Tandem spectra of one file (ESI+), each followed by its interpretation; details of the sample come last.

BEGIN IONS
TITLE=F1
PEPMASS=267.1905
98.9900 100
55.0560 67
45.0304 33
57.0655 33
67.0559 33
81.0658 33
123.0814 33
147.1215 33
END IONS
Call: Ion formula probably C14H28NaO3+. Another ion of the same compound would help confirm this. Much of the strong signal is not assigned to this ion. The spectrum may be mixed. tR 69 s.

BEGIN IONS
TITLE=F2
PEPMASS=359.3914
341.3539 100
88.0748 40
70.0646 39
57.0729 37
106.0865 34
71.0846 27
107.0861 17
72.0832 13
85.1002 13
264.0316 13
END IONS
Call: Fragments with one fitting formula: 107.0861 C8H11+, 106.0865 C4H12NO2+, 88.0748 C4H10NO+, 85.1002 C6H13+, 71.0846 C5H11+, 70.0646 C4H8N+. Commonly read as 70.0646 (proline immonium), though other structures fit. tR 70 s.

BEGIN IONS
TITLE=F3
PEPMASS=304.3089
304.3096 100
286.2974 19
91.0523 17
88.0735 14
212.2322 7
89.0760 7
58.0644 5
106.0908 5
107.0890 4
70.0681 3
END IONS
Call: Precursor loses H2O to 286.2974. Fragments with one fitting formula: 58.0644 C3H8N+. tR 71 s.

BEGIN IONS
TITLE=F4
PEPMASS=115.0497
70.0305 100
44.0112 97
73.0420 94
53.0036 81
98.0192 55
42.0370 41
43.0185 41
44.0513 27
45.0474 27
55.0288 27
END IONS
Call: Precursor loses C2H4O2 to 55.0288. Fragments with one fitting formula: 55.0288 C2H3N2+, 43.0185 C2H3O+. tR 71 s.

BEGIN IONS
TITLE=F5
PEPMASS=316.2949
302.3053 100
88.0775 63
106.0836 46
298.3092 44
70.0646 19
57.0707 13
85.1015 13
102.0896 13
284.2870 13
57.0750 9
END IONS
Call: Fragments with one fitting formula: 85.1015 C6H13+, 70.0646 C4H8N+, 57.0707 C4H9+. Commonly read as 70.0646 (proline immonium), though other structures fit. tR 71 s.

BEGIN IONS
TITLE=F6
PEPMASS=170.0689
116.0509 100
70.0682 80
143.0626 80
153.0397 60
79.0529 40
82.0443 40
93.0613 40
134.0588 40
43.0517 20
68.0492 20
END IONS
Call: Not annotated. tR 72 s.

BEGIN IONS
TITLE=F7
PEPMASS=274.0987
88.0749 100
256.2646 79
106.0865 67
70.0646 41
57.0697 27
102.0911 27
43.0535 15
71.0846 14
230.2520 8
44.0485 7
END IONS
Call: Fragments with one fitting formula: 106.0865 C4H12NO2+, 88.0749 C4H10NO+, 71.0846 C5H11+, 70.0646 C4H8N+, 57.0697 C4H9+, 44.0485 C2H6N+, 43.0535 C3H7+. Commonly read as 70.0646 (proline immonium), though other structures fit. The spectrum may be mixed. tR 73 s.

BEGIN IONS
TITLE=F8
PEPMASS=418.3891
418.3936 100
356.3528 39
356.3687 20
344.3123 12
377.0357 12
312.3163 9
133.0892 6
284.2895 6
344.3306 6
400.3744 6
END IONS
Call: Not annotated. tR 74 s.

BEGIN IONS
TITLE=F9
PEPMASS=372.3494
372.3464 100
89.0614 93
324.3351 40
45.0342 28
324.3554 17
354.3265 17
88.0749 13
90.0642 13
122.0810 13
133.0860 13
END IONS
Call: Fragments with one fitting formula: 122.0810 C4H12NO3+, 88.0749 C4H10NO+, 45.0342 C2H5O+. The spectrum may be mixed. tR 77 s.

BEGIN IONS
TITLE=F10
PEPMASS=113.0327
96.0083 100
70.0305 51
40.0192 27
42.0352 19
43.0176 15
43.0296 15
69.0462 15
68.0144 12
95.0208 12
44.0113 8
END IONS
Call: Fragments with one fitting formula: 43.0176 C2H3O+, 42.0352 C2H4N+. tR 81 s.

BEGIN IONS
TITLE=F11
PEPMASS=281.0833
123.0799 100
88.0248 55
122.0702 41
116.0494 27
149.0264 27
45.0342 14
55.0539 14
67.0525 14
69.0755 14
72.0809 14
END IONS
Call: Fragments with one fitting formula: 116.0494 C8H6N+, 72.0809 C4H10N+, 55.0539 C4H7+, 45.0342 C2H5O+. tR 83 s.

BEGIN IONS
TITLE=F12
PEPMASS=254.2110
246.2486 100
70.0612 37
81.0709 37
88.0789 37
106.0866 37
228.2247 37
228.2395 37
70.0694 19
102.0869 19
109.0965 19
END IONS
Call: Fragments with one fitting formula: 106.0866 C4H12NO2+, 81.0709 C6H9+. tR 84 s.

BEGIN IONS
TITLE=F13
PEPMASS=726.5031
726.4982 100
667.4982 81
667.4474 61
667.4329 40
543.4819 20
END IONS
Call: The ion is C38H74NNaO8P+. Another ion of the same compound would help confirm this. The spectrum may be mixed. tR 84 s.

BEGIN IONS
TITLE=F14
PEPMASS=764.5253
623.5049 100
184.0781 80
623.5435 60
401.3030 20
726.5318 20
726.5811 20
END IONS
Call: Ion formula probably C43H75NO8P+. Estimated probability 0.72. The spectrum may be mixed. tR 85 s.
Fragment ions: 623.5435 = C42H71O3+ (loss of CH4NO5P) | 623.5049 = C41H67O4+ (loss of C2H8NO4P) | 401.3030 = C26H41O3+

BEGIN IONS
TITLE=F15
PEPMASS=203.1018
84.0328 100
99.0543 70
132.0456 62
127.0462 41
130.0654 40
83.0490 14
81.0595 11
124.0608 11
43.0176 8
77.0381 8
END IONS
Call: Ion formula probably C8H15N2O4+. Another ion of the same compound would help confirm this. Estimated probability 0.58. tR 85 s.
Fragment ions: 132.0456 = C8H6NO+ (loss of H9NO3) | 124.0608 = C3H10NO4+ (loss of C5H5N) | 99.0543 = C4H7N2O+ (loss of C4H8O3) | 83.0490 = C5H7O+ (loss of C3H8N2O3) | 77.0381 = C6H5+ (loss of C2H10N2O4) | 43.0176 = C2H3O+ (loss of C6H12N2O3)

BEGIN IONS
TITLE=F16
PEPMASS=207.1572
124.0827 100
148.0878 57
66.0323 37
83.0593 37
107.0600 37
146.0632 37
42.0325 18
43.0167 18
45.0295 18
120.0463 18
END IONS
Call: Fragments with one fitting formula: 42.0325 C2H4N+. The spectrum may be mixed. tR 85 s.

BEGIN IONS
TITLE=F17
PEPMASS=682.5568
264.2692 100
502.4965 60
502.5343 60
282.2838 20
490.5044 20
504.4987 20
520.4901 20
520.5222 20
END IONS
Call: Probably HexCer 34:1;O2, C40H77NO8, as [M+H-H2O]+. Estimated probability 0.72. tR 86 s.
Fragment ions: 520.4901 = C37H62N+ (loss of C3H14O7) | 502.5343 = C35H68N+ (loss of C5H8O7) | 502.4965 = C34H64NO+ (loss of C6H12O6) | 264.2692 = C18H34N+

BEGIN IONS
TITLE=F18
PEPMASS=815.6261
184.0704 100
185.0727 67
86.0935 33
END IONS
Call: Ion formula probably C45H88N2O8P+. tR 86 s.

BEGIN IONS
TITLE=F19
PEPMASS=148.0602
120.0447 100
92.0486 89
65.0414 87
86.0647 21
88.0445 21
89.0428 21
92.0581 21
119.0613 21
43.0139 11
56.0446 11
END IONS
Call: No annotation. The spectrum may be mixed. tR 89 s.

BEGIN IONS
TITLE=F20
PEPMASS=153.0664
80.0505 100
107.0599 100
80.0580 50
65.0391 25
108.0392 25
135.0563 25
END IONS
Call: Precursor loses H2O to 135.0563. Fragments with one fitting formula: 80.0505 C5H6N+, 65.0391 C5H5+. tR 89 s.

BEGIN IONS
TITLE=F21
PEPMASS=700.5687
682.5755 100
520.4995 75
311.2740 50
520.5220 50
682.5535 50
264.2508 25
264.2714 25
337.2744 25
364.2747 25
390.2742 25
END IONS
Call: Ion formula probably C40H78NO8+. Another ion of the same compound would help confirm this. tR 89 s.

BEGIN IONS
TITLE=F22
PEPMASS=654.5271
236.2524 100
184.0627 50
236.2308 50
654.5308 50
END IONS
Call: Ion formula probably C38H72NO7+. tR 89 s.

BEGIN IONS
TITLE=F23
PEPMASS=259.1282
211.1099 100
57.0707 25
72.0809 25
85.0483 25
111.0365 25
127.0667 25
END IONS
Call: Fragments with one fitting formula: 72.0809 C4H10N+, 57.0707 C4H9+. tR 91 s.

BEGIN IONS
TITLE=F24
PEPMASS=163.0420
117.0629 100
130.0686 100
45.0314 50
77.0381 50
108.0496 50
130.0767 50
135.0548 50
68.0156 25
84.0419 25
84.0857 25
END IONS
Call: The ion is C6H11O3S+. Another ion of the same compound would help confirm this. Much of the strong signal is not assigned to this ion. tR 91 s.

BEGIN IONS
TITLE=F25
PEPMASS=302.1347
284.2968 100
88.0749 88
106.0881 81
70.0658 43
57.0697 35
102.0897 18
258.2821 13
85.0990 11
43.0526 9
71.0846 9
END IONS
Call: Fragments with one fitting formula: 88.0749 C4H10NO+, 71.0846 C5H11+, 70.0658 C4H8N+, 57.0697 C4H9+. Commonly read as 70.0658 (proline immonium), though other structures fit. The spectrum may be mixed. tR 93 s.

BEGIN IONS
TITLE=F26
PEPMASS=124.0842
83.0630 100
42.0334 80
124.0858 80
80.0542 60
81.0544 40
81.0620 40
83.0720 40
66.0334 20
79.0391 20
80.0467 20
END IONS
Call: Fragments with one fitting formula: 79.0391 C2H7O3+, 42.0334 C2H4N+. tR 97 s.

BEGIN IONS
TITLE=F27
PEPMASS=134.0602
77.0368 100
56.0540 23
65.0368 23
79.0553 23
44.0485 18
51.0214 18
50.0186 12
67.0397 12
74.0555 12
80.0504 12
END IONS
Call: The ion is C8H8NO+. A better scan would help confirm this. Much of the strong signal is not assigned to this ion. tR 100 s.

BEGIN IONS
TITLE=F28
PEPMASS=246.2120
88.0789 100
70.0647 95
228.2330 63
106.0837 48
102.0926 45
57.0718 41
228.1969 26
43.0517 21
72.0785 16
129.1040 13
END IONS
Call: Not annotated. tR 104 s.

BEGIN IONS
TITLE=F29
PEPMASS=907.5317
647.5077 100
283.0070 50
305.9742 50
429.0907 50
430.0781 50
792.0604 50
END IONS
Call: Ion formula probably C49H80O13P+. Estimated probability 0.59. tR 105 s.

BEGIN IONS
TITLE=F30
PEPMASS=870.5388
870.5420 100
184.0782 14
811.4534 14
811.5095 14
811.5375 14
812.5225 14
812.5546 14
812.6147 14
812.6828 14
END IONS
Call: Tentatively the lipid PC 40:7 (C48H82NO8P, [M+K]+). Another ion of the same compound would help confirm this. Estimated probability 0.65. tR 106 s.
Fragment ions: 870.5420 = C48H82KNO8P+ precursor | 812.5546 = C48H79NO7P+ (loss of H3KO) | 811.5375 = C47H81KO6P+ (loss of CHNO2) | 811.5095 = C46H77KO7P+ (loss of C2H5NO)

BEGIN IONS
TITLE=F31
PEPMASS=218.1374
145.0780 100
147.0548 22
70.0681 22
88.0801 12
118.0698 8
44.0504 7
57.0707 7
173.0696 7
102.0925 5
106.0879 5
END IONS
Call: No confident match or formula. The spectrum may be mixed. tR 107 s.

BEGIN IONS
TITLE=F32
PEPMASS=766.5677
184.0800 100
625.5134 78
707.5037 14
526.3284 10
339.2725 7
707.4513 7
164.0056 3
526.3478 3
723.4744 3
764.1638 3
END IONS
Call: The ion is C44H81NO7P+. Class: Glycerophospholipids. A better scan would help confirm this. Estimated probability 0.94. tR 108 s.
Fragment ions: 707.5037 = C41H72O7P+ (loss of C3H9N) | 526.3284 = C28H49NO6P+

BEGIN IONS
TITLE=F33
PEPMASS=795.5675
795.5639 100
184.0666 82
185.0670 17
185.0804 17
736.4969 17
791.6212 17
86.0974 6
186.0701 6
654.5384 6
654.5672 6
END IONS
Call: Precursor loses C3H9N to 736.4969. Fragments with one fitting formula: 86.0974 C5H12N+. tR 109 s.

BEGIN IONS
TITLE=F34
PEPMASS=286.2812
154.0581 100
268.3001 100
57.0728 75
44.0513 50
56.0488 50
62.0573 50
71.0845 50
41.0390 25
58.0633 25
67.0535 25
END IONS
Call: Fragments with one fitting formula: 71.0845 C5H11+, 56.0488 C3H6N+, 41.0390 C3H5+. The spectrum may be mixed. tR 112 s.

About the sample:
Species: Homo sapiens
Instrument: ABI Sciex 6600 TripleTOF
Material: Cultured cells
Genotype: circLARP2 knockout
Strain: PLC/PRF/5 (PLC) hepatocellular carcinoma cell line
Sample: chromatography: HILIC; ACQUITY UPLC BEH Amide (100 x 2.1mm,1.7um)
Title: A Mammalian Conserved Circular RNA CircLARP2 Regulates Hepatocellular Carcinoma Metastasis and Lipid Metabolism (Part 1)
